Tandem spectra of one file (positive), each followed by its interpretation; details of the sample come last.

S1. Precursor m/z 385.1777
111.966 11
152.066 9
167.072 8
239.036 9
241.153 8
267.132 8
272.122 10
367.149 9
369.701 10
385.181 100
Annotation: Ion formula probably C21H25N2O5+. This scan alone may not settle the call. Retention time: 208 s.

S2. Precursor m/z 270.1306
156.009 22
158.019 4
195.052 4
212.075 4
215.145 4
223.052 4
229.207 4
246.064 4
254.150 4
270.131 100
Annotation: Ion formula probably C11H21NNaO5+. Another ion of the same compound would help confirm this. Retention time: 143 s.

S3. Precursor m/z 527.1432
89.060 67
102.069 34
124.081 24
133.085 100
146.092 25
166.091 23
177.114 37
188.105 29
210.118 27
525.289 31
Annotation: Low-mass fragments fit 89.060 C4H9O2+. Often a marker: 89.060 (polyethylene glycol unit); isomers are possible. Retention time: 254 s.

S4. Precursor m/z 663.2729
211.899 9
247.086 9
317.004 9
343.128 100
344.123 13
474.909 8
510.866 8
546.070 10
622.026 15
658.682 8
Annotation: Unknown. Retention time: 137 s.

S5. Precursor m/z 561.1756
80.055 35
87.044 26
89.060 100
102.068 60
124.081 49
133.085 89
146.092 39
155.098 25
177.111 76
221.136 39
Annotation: Low-mass fragments fit 89.060 C4H9O2+, 87.044 C4H7O2+. Often a marker: 89.060 (polyethylene glycol unit); isomers are possible. Retention time: 259 s.

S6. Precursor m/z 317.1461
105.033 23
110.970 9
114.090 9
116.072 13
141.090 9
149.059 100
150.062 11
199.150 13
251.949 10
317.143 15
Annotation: Ion formula probably C17H21N2O4+. This scan alone may not settle the call. Retention time: 113 s.

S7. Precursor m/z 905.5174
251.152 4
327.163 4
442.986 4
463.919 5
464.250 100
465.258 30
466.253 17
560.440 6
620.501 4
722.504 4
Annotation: C50H70N6NaO8+; most likely C25H35N3O4 as [2M+Na]+. No structure assigned. Another ion of the same compound would help confirm this. Retention time: 158 s.

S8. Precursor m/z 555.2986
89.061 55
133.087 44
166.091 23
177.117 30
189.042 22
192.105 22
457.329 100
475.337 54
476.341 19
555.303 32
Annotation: Ion formula probably C27H48NaO8S+. This scan alone may not settle the call. Retention time: 249 s.

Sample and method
Species: Homo sapiens
MS platform: impact
Preparation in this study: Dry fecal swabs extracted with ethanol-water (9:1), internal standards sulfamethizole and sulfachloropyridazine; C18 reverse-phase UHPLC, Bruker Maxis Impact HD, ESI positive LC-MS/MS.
Sample: method: C18 reverse phase, ESI positive, Maxis Impact HD; material: feces; time: day 6; clinical group: healthy; extract: ethanol-water (9:1)
Dataset: Malawi Legume Study
Tags: Stool, metabolomics
MassIVE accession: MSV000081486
